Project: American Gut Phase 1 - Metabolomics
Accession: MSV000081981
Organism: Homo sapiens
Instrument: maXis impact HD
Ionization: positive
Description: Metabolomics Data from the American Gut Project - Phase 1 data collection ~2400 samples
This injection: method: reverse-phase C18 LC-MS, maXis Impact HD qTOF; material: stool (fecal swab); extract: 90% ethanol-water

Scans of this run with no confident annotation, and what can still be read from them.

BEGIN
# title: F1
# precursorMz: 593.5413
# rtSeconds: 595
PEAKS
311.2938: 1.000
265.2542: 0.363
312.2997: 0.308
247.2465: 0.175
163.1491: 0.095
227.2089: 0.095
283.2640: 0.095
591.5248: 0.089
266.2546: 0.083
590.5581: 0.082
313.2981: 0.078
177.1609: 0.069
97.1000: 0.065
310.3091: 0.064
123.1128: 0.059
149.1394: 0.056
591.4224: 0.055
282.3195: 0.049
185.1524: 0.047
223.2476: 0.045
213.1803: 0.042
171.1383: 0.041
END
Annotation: Low-mass fragments fit 149.1394 C5H17N4O+, 97.1000 C7H13+. Formula: undetermined. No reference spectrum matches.

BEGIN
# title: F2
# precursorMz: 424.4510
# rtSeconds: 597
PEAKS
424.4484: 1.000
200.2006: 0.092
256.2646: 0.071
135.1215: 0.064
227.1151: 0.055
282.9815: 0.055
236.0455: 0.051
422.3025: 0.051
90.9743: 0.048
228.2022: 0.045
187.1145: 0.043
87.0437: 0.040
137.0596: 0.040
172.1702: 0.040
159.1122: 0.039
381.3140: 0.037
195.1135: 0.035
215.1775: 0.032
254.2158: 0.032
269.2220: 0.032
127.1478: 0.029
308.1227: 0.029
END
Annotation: Best ion formula, uncertain: C28H58NO+.

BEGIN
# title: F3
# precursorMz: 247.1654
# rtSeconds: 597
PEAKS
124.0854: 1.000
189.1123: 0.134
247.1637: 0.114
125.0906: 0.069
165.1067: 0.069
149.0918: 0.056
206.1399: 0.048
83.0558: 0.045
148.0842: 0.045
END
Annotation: The ion is C12H19N6+. A better scan would help confirm this.

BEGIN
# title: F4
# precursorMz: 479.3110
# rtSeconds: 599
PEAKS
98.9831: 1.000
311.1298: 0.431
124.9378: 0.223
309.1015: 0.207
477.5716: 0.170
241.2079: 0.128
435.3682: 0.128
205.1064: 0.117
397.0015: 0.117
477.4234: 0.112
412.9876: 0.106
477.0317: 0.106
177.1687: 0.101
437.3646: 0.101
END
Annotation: Best ion formula, uncertain: C24H48O7P+. A better scan would help confirm this.

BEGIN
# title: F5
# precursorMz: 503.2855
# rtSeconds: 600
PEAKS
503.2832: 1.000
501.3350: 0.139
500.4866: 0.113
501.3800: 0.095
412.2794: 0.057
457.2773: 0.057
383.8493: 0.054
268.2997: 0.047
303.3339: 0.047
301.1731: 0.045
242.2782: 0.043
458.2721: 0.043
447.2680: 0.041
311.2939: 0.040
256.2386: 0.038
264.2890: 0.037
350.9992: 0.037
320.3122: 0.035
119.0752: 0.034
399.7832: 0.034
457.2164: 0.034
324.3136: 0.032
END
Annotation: Losses from the precursor: CH2O2 to 457.2773. Formula: undetermined. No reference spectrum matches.

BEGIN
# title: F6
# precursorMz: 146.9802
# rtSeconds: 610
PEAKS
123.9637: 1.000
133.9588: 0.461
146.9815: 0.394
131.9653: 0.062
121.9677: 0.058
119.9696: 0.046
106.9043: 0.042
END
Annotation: Reads as inorganic or metal-containing ion. (p = 0.80)

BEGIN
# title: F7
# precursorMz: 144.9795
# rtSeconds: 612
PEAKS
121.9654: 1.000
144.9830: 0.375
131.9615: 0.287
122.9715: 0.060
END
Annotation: Reads as inorganic or metal-containing ion. (p = 0.80)

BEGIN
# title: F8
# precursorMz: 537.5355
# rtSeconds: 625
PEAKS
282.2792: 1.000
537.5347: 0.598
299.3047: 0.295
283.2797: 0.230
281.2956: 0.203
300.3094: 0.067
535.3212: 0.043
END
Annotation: Tentatively N-[2-(hexadecanoylamino)ethyl]hexadecanamide, CCCCCCCCCCCCCCCC(=O)NCCNC(=O)CCCCCCCCCCCCCCC or a related isomer (C34H68N2O2, [M+H]+). Likely class: Fatty Acyls. A better scan would help confirm this. (p = 0.63).
Possible structures for C34H68N2O2 [M+H]+ (probability): 63% N-[2-(hexadecanoylamino)ethyl]hexadecanamide, CCCCCCCCCCCCCCCC(=O)NCCNC(=O)CCCCCCCCCCCCCCC | 37% something else
Peak assignments: 537.5347: C34H69N2O2+ precursor | 299.3047: C18H39N2O+ | 282.2792: C18H36NO+ | 281.2956: C18H37N2+

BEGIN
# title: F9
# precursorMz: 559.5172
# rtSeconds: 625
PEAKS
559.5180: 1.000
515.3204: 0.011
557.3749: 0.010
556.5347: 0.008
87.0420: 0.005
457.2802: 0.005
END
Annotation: Best ion formula, uncertain: C34H68N2NaO2+. Another ion of the same compound would help confirm this.

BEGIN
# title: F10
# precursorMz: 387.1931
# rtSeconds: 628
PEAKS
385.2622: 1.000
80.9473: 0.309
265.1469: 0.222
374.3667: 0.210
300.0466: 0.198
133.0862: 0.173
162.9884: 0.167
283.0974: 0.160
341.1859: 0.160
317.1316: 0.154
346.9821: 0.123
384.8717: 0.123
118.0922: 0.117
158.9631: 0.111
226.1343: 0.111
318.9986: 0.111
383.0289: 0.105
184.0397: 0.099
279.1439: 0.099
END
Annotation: Losses from the precursor: CH2O2 to 341.1859. Low-mass fragments fit 133.0862 C6H13O3+. Formula: undetermined. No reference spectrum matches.
